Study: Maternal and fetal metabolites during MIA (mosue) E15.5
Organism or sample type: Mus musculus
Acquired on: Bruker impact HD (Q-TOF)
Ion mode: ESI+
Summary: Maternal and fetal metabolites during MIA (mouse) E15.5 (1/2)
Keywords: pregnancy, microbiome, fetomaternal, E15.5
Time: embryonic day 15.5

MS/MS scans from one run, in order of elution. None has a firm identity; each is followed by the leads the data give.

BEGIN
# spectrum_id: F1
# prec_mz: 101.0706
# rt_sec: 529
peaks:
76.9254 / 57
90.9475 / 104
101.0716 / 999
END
Best ion formula, uncertain: C4H9N2O+. A better scan would help confirm this.

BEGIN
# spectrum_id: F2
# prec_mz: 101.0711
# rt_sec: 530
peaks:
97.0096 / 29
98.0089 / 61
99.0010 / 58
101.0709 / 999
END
Best ion formula, uncertain: C4H9N2O+.

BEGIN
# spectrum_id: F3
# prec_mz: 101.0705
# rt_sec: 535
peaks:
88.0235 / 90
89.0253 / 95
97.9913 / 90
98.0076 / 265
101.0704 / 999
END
Best ion formula, uncertain: C4H9N2O+.

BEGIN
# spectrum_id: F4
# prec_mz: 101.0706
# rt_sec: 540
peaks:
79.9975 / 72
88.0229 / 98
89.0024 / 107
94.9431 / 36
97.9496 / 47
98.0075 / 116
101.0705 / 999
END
Best ion formula, uncertain: C4H9N2O+.

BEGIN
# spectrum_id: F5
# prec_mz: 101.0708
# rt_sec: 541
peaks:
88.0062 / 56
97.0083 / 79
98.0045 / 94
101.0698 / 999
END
Best ion formula, uncertain: C4H9N2O+.

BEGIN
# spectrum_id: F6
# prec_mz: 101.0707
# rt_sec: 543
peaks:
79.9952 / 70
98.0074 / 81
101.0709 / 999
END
Best ion formula, uncertain: C4H9N2O+. A better scan would help confirm this.

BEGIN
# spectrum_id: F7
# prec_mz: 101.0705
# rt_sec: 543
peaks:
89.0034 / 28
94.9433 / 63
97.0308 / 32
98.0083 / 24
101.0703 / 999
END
Best ion formula, uncertain: C4H9N2O+.

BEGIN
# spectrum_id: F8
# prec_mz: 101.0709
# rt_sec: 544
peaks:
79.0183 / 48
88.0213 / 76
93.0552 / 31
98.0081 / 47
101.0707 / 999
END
Ion C4H9N2O+, likely [M+H]+ of C4H8N2O; structure open.

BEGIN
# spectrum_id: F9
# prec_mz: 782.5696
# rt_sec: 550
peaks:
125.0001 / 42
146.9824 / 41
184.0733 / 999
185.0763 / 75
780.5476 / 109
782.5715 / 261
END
Best ion formula, uncertain: C44H81NO8P+. Likely class: Glycerophospholipids. Estimated probability 0.70.
Annotated peaks: 125.0001 C2H6O4P+; 184.0733 C5H15NO4P+; 782.5715 precursor

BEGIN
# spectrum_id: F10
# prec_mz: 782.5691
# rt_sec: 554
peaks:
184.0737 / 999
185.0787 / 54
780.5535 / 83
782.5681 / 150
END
Best ion formula, uncertain: C44H81NO8P+. Likely class: Glycerophospholipids. Estimated probability 0.70.

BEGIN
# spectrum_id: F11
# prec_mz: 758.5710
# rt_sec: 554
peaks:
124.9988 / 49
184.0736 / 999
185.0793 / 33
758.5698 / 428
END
Tentatively the lipid PC 34:2 (C42H80NO8P, [M+H]+). Estimated probability 0.54.
Annotated peaks: 124.9988 C2H6O4P+; 184.0736 C5H15NO4P+; 758.5698 precursor

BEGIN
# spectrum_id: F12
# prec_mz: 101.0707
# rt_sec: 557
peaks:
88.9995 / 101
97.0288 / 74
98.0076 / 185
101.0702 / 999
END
Best ion formula, uncertain: C4H9N2O+. A better scan would help confirm this.

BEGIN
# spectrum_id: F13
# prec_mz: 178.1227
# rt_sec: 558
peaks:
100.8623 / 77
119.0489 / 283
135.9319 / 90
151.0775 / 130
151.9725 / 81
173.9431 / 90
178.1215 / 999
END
Best ion formula, uncertain: C11H16NO+.

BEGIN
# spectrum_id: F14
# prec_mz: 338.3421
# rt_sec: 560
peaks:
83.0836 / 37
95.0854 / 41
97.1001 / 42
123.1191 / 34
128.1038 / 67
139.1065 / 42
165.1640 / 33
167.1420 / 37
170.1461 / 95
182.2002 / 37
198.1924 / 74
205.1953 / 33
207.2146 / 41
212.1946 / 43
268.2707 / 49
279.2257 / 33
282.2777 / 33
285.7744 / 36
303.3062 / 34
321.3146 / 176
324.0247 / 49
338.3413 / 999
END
Tentatively the lipid FA 22:1 amide (C22H43NO, [M+H]+).

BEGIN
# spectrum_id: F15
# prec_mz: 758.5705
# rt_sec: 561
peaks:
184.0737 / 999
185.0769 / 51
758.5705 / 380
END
Tentatively the lipid PC 34:2 (C42H80NO8P, [M+H]+). Estimated probability 0.54.

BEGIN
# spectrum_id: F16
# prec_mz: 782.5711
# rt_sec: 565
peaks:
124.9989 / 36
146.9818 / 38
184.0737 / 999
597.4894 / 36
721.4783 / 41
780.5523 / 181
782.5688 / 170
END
Best ion formula, uncertain: C44H81NO8P+. Likely class: Glycerophospholipids. Estimated probability 0.70.

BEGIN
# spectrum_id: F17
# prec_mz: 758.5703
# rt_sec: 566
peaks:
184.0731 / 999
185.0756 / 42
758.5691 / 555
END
Tentatively the lipid PC 34:2 (C42H80NO8P, [M+H]+). Estimated probability 0.54.
Annotated peaks: 184.0731 C5H15NO4P+; 758.5691 precursor

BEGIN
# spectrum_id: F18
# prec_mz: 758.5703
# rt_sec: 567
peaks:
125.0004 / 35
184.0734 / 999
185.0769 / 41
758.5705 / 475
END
Tentatively the lipid PC 34:2 (C42H80NO8P, [M+H]+). Estimated probability 0.54.
Annotated peaks: 184.0734 C5H15NO4P+; 758.5705 precursor

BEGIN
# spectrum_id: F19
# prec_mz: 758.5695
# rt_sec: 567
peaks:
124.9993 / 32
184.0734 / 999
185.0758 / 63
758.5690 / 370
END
Tentatively the lipid PC 34:2 (C42H80NO8P, [M+H]+). Estimated probability 0.54.
Annotated peaks: 184.0734 C5H15NO4P+; 758.5690 precursor

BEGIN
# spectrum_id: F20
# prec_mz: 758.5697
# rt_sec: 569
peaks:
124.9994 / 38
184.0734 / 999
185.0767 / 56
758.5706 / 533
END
Tentatively the lipid PC 34:2 (C42H80NO8P, [M+H]+). Estimated probability 0.54.
Annotated peaks: 184.0734 C5H15NO4P+; 758.5706 precursor

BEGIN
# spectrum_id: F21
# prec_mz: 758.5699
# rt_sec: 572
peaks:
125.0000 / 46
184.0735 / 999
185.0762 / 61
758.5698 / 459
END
Tentatively the lipid PC 34:2 (C42H80NO8P, [M+H]+). Estimated probability 0.54.
Annotated peaks: 125.0000 C2H6O4P+; 184.0735 C5H15NO4P+; 758.5698 precursor

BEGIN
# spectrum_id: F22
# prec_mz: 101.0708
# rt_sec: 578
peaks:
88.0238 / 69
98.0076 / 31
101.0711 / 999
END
Ion C4H9N2O+, likely [M+H]+ of C4H8N2O; structure open.
